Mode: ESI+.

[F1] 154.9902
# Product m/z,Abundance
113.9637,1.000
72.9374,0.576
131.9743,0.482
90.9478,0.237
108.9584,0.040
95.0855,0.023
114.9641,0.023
Likely inorganic or metal-containing ion. RT 177 s.

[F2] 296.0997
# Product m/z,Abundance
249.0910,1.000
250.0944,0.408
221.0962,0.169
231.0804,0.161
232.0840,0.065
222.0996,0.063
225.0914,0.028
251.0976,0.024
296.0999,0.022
Tentative composition C18H15O4+. What was isolated is the M+1 isotope of that ion. RT 197 s.

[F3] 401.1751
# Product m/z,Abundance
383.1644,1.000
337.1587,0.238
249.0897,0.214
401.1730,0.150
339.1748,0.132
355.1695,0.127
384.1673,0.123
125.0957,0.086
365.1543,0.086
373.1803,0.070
Mass differences fit H2O to 383.1644, CH2O2 to 355.1695, CH2O2 + H2O to 337.1587. Small ions: 125.0957 C8H13O+. RT 192 s.

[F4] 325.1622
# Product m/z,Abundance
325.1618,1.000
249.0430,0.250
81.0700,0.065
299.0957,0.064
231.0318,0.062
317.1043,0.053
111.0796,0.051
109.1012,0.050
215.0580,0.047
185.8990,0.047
Tentative composition C15H26NaO6+. A better scan would help confirm this. RT 202 s.

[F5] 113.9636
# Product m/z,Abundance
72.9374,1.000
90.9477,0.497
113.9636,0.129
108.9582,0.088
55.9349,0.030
Likely iron adduct ion: FeC2H4NO+. RT 181 s.

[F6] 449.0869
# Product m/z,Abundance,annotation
403.0812,1.000,C23H15O7+
404.0856,0.145,
385.0707,0.122,C23H13O6+
403.1342,0.060,
192.0428,0.044,
166.1655,0.040,
407.4160,0.039,
244.2739,0.038,
162.0749,0.036,
123.0794,0.036,
Tentative composition C24H17O9+. A better scan would help confirm this. RT 225 s.

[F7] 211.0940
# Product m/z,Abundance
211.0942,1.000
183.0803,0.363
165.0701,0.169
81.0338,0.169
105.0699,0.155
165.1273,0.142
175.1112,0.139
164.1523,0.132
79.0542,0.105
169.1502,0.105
Tentative composition C9H16NaO4+. A better scan would help confirm this. RT 189 s.

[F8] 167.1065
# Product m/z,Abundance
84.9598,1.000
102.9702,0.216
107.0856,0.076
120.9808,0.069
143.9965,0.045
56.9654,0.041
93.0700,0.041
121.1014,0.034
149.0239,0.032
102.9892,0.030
Tentative composition C10H15O2+. Some main peaks are unassigned, so the spectrum may be mixed. RT 223 s.

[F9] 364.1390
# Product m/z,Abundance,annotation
267.1016,1.000,C17H15O3+
225.0915,0.243,C15H13O2+
249.0907,0.165,C17H13O2+
285.1114,0.164,C17H17O4+
283.0970,0.084,C17H15O4+
107.0490,0.080,C7H7O+
268.1049,0.074,
221.0956,0.067,C16H13O+
145.0643,0.066,C10H9O+
265.0825,0.063,
Composition C18H22NO7+; not identified further. A better scan would help confirm this. RT 179 s.

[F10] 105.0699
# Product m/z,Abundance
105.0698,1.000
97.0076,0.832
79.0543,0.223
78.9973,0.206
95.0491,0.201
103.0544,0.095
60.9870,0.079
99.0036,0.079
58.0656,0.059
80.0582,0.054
Composition C8H9+; not identified further. Some main peaks are unassigned, so the spectrum may be mixed. RT 175 s.

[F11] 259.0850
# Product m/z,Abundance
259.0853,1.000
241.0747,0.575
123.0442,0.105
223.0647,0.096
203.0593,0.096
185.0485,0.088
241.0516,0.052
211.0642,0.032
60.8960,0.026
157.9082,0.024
Likely metal adduct ion. RT 221 s.

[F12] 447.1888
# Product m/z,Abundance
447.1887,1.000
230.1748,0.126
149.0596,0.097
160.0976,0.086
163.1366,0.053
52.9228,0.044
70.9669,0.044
Tentative composition C24H28N2NaO5+. RT 229 s.

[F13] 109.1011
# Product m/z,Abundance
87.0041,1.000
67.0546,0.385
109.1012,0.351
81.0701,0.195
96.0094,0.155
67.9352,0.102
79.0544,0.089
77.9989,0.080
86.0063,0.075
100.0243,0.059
Composition C8H13+; not identified further. A better scan would help confirm this. Some main peaks are unassigned, so the spectrum may be mixed. RT 205 s.

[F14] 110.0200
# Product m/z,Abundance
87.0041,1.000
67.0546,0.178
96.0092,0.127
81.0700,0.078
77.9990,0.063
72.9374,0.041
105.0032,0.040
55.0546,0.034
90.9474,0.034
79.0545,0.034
Likely magnesium adduct ion: MgC2H4N3O+. A better scan would help confirm this. RT 206 s.

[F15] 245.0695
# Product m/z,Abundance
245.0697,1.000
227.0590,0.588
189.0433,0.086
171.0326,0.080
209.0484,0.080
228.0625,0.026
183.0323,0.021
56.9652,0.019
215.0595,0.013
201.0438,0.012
Likely metal adduct ion. RT 193 s.

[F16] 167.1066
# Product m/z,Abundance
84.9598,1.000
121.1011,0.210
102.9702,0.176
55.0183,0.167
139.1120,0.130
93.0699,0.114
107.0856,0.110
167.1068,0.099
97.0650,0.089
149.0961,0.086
Composition C10H15O2+; not identified further. Some main peaks are unassigned, so the spectrum may be mixed. RT 182 s.

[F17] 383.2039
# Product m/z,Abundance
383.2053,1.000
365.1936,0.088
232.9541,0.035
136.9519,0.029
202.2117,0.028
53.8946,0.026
Tentative composition C18H32NaO7+. RT 216 s.

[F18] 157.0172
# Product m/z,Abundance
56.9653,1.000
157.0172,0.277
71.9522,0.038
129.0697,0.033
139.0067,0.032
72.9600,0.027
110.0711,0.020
Likely inorganic or metal-containing ion. RT 192 s.

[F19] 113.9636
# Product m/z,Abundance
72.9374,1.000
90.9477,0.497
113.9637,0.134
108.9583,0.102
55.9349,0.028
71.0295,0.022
Likely iron adduct ion: FeC2H4NO+. RT 227 s.

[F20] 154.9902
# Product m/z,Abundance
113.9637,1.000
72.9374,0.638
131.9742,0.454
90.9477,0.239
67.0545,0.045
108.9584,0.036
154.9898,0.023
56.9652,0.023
Likely inorganic or metal-containing ion. RT 212 s.

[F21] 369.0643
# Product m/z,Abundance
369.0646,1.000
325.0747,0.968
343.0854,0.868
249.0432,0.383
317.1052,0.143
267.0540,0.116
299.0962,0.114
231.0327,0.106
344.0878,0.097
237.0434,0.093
Likely metal adduct ion. RT 202 s.

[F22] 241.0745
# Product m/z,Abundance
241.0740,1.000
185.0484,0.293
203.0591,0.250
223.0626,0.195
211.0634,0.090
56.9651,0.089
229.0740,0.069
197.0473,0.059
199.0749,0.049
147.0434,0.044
Mass differences fit CH2O to 211.0634. RT 221 s.

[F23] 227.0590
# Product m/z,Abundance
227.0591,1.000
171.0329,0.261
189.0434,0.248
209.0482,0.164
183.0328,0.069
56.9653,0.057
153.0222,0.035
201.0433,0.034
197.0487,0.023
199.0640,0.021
Likely metal adduct ion. RT 192 s.

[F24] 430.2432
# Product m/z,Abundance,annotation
216.1231,1.000,C10H18NO4+
123.1169,0.251,C9H15+
159.0651,0.229,C7H11O4+ from *CCOC(=O)CCC(=O)OC
430.2465,0.194,precursor
115.0390,0.116,C5H7O3+ from *C(=O)CCC(=O)OC
102.0911,0.113,C5H12NO+
349.1982,0.094,
84.0808,0.078,C5H10N+ tetrahydropyridinium (piperidine type)
81.0700,0.068,C6H9+
217.1261,0.062,
[M+H]+ of C21H35NO8, probably COC(=O)CCC(=O)OCCN1C(C)(C)CC(OC(=O)CCC(=O)OC)CC1(C)C. Class: Carboxylic acids and derivatives. RT 186 s.
Structure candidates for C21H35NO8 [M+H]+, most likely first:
- COC(=O)CCC(=O)OCCN1C(C)(C)CC(OC(=O)CCC(=O)OC)CC1(C)C: 77%
- something else: 23%

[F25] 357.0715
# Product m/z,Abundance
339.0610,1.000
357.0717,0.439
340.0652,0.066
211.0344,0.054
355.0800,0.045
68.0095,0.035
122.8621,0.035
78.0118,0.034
Mass differences fit H2O to 339.0610. Tentative formulas, best first: C17H13N2O7+ (score 0.75, explains 55%). Top candidate: [M+H]+ of C17H12N2O7. Under C17H13N2O7+: fragments: 339.0610 C17H11N2O6+, 211.0344 C8H7N2O5+. RT 204 s.

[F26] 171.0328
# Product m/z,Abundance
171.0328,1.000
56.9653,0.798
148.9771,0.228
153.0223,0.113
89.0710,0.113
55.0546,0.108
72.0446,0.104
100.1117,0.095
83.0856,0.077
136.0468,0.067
Mass differences fit H2O to 153.0223. Small ions: 55.0546 C4H7+. RT 222 s.

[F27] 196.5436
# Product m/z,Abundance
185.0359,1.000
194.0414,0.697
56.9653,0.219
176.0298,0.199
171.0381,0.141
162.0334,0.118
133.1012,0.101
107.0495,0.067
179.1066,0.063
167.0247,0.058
Unassigned. RT 204 s.

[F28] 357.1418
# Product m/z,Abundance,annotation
325.1159,1.000,C16H18N2NaO4+
281.1254,0.369,C15H18N2NaO2+
357.1438,0.244,precursor
326.1191,0.080,
209.0784,0.033,
61.0538,0.031,
55.0202,0.029,
C17H22N2NaO5+; most likely C17H22N2O5 as [M+Na]+. No structure assigned. Class: Carboxylic acids and derivatives. RT 215 s.

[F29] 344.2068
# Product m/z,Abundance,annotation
100.0757,1.000,C5H10NO+
181.1223,0.194,C11H17O2+
191.1062,0.162,
163.1113,0.154,C11H15O+
118.0862,0.147,C5H12NO2+
227.1279,0.137,C12H19O4+
111.0442,0.092,C6H7O2+
135.1168,0.068,C10H15+
109.1011,0.067,C8H13+
326.2268,0.063,
C17H30NO6+; most likely C17H29NO6 as [M+H]+. No structure assigned. RT 206 s.

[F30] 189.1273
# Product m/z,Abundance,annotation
189.1272,1.000,precursor
162.0551,0.491,
161.0962,0.262,C11H13O+
147.0807,0.187,C10H11O+
171.1165,0.158,C13H15+
147.1170,0.139,C11H15+
105.0700,0.139,C8H9+
159.0805,0.093,C11H11O+
145.1007,0.082,C11H13+
174.1029,0.081,
Composition C13H17O+; not identified further. RT 187 s.

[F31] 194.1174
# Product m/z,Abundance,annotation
194.1174,1.000,precursor
135.0440,0.564,C8H7O2+
58.0655,0.194,C3H8N+
189.0431,0.161,
56.9653,0.078,
167.0854,0.066,
107.0488,0.040,C7H7O+
171.0324,0.039,
84.9598,0.037,
135.1160,0.030,C10H15+
Composition C11H16NO2+; not identified further. A better scan would help confirm this. RT 216 s.
Structure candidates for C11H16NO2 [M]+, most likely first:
- (4-carboxyphenyl)methyl-trimethylazanium, C[N+](C)(C)Cc1ccc(C(=O)O)cc1: 30%
- (3-carboxyphenyl)methyl-trimethylazanium, C[N+](C)(C)Cc1cccc(C(=O)O)c1: 11%
- something else: 59%

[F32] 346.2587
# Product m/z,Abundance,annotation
60.0448,1.000,C2H6NO+
160.1335,0.144,C8H18NO2+
346.2599,0.138,precursor
173.1174,0.048,C9H17O3+
155.1072,0.047,C9H15O2+
188.1288,0.046,C9H18NO3+
301.1971,0.045,
93.0701,0.042,C7H9+
153.1566,0.041,
115.1538,0.037,
Tentative composition C18H36NO5+. A better scan would help confirm this. RT 227 s.

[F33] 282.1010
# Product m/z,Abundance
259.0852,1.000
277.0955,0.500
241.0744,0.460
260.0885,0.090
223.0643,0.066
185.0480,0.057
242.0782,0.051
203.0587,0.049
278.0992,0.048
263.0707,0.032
Likely metal adduct ion. RT 221 s.

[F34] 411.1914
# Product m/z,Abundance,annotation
177.0545,1.000,C10H9O3+ feruloyl acylium
147.0444,0.391,C9H7O2+ coumaroyl acylium
265.1549,0.329,C14H21N2O3+
235.1441,0.325,C13H19N2O2+ from *NCCCCNC(=O)C=Cc1ccc(O)cc1
145.0284,0.234,C9H5O2+
411.1885,0.067,precursor
178.0584,0.065,
89.1074,0.065,C4H13N2+
387.8304,0.054,
393.2010,0.053,
[M+H]+ of C23H26N2O5, probably COc1cc(C=CC(=O)NCCCCNC(=O)C=Cc2ccc(O)cc2)ccc1O. Class: Cinnamic acids and derivatives. RT 216 s.
Structure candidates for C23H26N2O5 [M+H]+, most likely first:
- COc1cc(C=CC(=O)NCCCCNC(=O)C=Cc2ccc(O)cc2)ccc1O: 71%
- Coumaroyl feruloylputrescine, COc1cc(C=CC(=O)N(CCCCN)C(=O)C=Cc2ccc(O)cc2)ccc1O: 4%
- something else: 25%

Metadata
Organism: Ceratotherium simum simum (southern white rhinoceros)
Acquired on: Q Exactive
Method: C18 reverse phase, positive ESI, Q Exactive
Sex: female
Latitude and longitude as deposited: 32.88 N, 117.23 W
Setting: zoo
Health: healthy
Material: feces
Extract: methanol-water (1:1)
Title: SD Zoo - Rhino fecal samples 2019
Accession: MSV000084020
